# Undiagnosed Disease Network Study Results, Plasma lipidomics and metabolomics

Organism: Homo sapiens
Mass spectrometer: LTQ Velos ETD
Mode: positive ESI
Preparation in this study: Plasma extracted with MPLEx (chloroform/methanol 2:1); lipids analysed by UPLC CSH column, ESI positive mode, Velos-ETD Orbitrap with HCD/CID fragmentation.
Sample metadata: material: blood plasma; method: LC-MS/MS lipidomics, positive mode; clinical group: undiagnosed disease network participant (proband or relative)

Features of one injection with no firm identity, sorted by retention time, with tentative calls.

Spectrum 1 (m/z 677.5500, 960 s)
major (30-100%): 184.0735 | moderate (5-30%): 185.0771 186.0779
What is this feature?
Reads as inorganic or metal-containing ion. A better scan would help confirm this.

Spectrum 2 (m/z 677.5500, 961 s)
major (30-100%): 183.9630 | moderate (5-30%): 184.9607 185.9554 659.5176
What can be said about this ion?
Reads as inorganic or metal-containing ion. A better scan would help confirm this.

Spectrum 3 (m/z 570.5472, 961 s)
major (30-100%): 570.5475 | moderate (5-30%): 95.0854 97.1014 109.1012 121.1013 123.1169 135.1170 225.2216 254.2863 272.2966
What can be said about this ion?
Small ions: 135.1170 C10H15+, 123.1169 C9H15+, 121.1013 C9H13+, 109.1012 C8H13+, 97.1014 C7H13+, 95.0854 C7H11+.

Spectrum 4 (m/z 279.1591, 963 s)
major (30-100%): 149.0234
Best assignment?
Likely formula C16H22O4 ([M+H]+, ion C16H23O4+).
Possible structures for C16H22O4 [M+H]+ (probability): Dibutyl phthalate, CCCCOC(=O)c1ccccc1C(=O)OCCCC (0.27); Diisobutyl phthalate, CC(C)COC(=O)c1ccccc1C(=O)OCC(C)C (0.07); Octyl hydrogen phthalate, CCCCCCCCOC(=O)c1ccccc1C(=O)O (0.06); something else (0.60)
Peak formulas, by exact mass: 149.0234 = C8H5O3+

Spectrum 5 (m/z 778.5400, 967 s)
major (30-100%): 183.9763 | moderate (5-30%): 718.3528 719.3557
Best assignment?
Tentative composition C44H77NO8P+. A better scan would help confirm this.

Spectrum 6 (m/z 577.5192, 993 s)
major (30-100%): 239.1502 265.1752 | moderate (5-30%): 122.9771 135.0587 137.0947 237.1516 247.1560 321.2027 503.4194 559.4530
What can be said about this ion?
Ion formula C37H69O4+; adduct and structure open. A better scan would help confirm this. Much of the strong signal is not assigned to this ion.

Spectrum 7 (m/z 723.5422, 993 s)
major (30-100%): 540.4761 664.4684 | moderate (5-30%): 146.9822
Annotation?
A weak lead: SM 34:2;O2, C39H77N2O6P, [M+Na]+.
Peak formulas, by exact mass: 146.9822 = C2H5NaO4P+; 664.4684 = C36H68NNaO6P+ (C3H9N lost)

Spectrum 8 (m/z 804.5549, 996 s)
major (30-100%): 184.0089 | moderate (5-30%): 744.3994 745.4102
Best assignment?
Ion formula C46H79NO8P+; adduct and structure open. A better scan would help confirm this.

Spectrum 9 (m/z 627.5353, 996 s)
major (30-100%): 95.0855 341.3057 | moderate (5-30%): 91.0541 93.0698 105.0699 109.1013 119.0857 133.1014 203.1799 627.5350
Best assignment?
Tentative composition C41H71O4+.
Peak formulas, by exact mass: 91.0541 = C7H7+; 93.0698 = C7H9+; 95.0855 = C7H11+; 105.0699 = C8H9+; 109.1013 = C8H13+; 119.0857 = C9H11+; 133.1014 = C10H13+; 203.1799 = C15H23+; 341.3057 = C21H41O3+; 627.5350 = precursor

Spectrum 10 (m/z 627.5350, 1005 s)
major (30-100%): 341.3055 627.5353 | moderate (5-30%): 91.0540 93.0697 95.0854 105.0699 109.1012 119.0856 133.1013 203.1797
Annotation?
Tentative composition C41H71O4+.
Peak formulas, by exact mass: 91.0540 = C7H7+; 93.0697 = C7H9+; 95.0854 = C7H11+; 105.0699 = C8H9+; 109.1012 = C8H13+; 119.0856 = C9H11+; 133.1013 = C10H13+; 203.1797 = C15H23+; 341.3055 = C21H41O3+; 627.5353 = precursor

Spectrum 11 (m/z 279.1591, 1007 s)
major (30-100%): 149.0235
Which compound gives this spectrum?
Likely formula C16H22O4 ([M+H]+, ion C16H23O4+).
Possible structures for C16H22O4 [M+H]+ (probability): Dibutyl phthalate, CCCCOC(=O)c1ccccc1C(=O)OCCCC (0.23); Diisobutyl phthalate, CC(C)COC(=O)c1ccccc1C(=O)OCC(C)C (0.09); Octyl hydrogen phthalate, CCCCCCCCOC(=O)c1ccccc1C(=O)O (0.06); something else (0.62)
Peak formulas, by exact mass: 149.0235 = C8H5O3+

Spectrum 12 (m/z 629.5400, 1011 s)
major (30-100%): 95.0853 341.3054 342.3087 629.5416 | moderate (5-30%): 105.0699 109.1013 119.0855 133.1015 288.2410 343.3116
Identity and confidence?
Tentative composition C41H71O4+. What was isolated is the M+2 isotope of that ion.

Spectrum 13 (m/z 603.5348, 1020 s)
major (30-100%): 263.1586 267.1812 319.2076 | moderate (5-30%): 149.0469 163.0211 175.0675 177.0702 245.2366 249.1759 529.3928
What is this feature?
Tentative composition C39H71O4+. A better scan would help confirm this. Much of the strong signal is not assigned to this ion.

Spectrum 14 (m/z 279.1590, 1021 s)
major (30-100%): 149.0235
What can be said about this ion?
Likely formula C16H22O4 ([M+H]+, ion C16H23O4+).
Possible structures for C16H22O4 [M+H]+ (probability): Dibutyl phthalate, CCCCOC(=O)c1ccccc1C(=O)OCCCC (0.27); Diisobutyl phthalate, CC(C)COC(=O)c1ccccc1C(=O)OCC(C)C (0.06); Octyl hydrogen phthalate, CCCCCCCCOC(=O)c1ccccc1C(=O)O (0.06); something else (0.61)
Peak formulas, by exact mass: 149.0235 = C8H5O3+

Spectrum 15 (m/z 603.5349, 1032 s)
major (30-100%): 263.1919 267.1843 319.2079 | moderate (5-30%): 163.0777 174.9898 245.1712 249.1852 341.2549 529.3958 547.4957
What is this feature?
Tentative composition C39H71O4+. Much of the strong signal is not assigned to this ion.

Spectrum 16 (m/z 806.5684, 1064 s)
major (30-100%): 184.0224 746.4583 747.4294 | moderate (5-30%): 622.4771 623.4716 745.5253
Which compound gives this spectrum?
Tentative composition C46H81NO8P+. A better scan would help confirm this. Much of the strong signal is not assigned to this ion.

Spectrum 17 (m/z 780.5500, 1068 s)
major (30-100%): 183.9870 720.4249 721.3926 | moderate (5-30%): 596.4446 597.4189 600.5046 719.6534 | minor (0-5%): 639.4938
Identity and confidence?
Tentative composition C44H79NO8P+.

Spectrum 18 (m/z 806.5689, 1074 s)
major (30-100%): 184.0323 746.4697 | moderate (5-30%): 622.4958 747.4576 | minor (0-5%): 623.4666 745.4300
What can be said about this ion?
Tentative composition C46H81NO8P+.

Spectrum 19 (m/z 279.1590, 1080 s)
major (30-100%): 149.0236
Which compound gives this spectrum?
Likely formula C16H22O4 ([M+H]+, ion C16H23O4+).
Possible structures for C16H22O4 [M+H]+ (probability): Dibutyl phthalate, CCCCOC(=O)c1ccccc1C(=O)OCCCC (0.27); Diisobutyl phthalate, CC(C)COC(=O)c1ccccc1C(=O)OCC(C)C (0.05); Octyl hydrogen phthalate, CCCCCCCCOC(=O)c1ccccc1C(=O)O (0.05); something else (0.63)
Peak formulas, by exact mass: 149.0236 = C8H5O3+

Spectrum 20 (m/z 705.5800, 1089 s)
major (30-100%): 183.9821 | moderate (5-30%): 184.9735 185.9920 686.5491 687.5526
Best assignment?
Tentative composition C40H82O7P+. A better scan would help confirm this. Much of the strong signal is not assigned to this ion.

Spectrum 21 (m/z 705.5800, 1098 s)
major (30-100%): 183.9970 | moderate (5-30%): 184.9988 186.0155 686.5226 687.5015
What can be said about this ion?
Tentative composition C40H82O7P+. A better scan would help confirm this. Much of the strong signal is not assigned to this ion.

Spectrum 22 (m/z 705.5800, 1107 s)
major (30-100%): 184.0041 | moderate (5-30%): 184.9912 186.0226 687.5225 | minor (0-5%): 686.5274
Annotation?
Tentative composition C40H82O7P+. A better scan would help confirm this. Much of the strong signal is not assigned to this ion.

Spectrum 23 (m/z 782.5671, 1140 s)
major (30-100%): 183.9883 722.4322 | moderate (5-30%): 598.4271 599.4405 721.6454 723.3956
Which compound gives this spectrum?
Tentative composition C44H81NO8P+. Much of the strong signal is not assigned to this ion.

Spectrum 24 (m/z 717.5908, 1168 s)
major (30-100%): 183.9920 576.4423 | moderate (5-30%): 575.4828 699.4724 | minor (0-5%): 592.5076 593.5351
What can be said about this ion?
Likely the lipid SM 35:1;O2 (C40H81N2O6P, [M+H]+).
Peak formulas, by exact mass: 183.9920 = C7H5O4P+•; 592.5076 = C33H71NO5P+

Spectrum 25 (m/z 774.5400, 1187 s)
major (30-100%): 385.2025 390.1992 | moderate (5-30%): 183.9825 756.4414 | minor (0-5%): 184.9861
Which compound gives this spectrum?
Ion formula C45H77NO7P+; adduct and structure open. Class: Glycerophospholipids. A better scan would help confirm this.

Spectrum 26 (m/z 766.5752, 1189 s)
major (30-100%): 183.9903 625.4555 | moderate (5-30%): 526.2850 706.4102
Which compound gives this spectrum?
Ion formula C44H81NO7P+; adduct and structure open. A better scan would help confirm this.

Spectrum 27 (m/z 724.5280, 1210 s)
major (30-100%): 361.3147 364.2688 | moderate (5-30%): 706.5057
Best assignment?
Tentative composition C41H75NO7P+. A better scan would help confirm this.

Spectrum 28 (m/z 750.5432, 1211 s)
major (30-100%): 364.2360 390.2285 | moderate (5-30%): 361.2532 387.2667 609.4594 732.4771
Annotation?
Tentative composition C43H77NO7P+.

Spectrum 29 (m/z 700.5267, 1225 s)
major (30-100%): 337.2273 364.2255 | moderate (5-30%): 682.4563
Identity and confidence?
Tentative composition C39H75NO7P+. A better scan would help confirm this.
Peak formulas, by exact mass: 364.2255 = C17H35NO5P+

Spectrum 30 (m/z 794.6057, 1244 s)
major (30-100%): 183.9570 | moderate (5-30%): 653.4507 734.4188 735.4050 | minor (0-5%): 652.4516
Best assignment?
Tentative composition C46H85NO7P+. A better scan would help confirm this.

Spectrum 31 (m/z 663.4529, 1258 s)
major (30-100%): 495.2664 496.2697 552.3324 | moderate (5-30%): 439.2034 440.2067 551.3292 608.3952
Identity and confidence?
[M+H]+ of C42H63O4P, probably Tris(2,4-di-tert-butylphenyl)phosphate, CC(C)(C)c1ccc(OP(=O)(Oc2ccc(C(C)(C)C)cc2C(C)(C)C)Oc2ccc(C(C)(C)C)cc2C(C)(C)C)c(C(C)(C)C)c1.

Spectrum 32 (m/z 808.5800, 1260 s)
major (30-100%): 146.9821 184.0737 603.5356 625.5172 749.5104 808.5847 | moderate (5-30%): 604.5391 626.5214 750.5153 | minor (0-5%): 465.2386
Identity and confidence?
Ion formula C44H84NNaO8P+; adduct and structure open. Class: Glycerophospholipids.
Peak formulas, by exact mass: 146.9821 = C2H5NaO4P+; 465.2386 = C23H39NaO6P+; 603.5356 = C39H71O4+; 749.5104 = C41H75NaO8P+ (C3H9N lost); 808.5847 = precursor

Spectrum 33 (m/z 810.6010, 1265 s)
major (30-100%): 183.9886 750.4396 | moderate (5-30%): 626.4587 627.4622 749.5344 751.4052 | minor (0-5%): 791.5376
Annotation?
Tentative composition C46H85NO8P+. A better scan would help confirm this. Much of the strong signal is not assigned to this ion.

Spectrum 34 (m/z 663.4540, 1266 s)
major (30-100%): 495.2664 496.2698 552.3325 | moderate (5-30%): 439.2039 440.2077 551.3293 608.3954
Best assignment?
[M+H]+ of C42H63O4P, probably Tris(2,4-di-tert-butylphenyl)phosphate, CC(C)(C)c1ccc(OP(=O)(Oc2ccc(C(C)(C)C)cc2C(C)(C)C)Oc2ccc(C(C)(C)C)cc2C(C)(C)C)c(C(C)(C)C)c1.
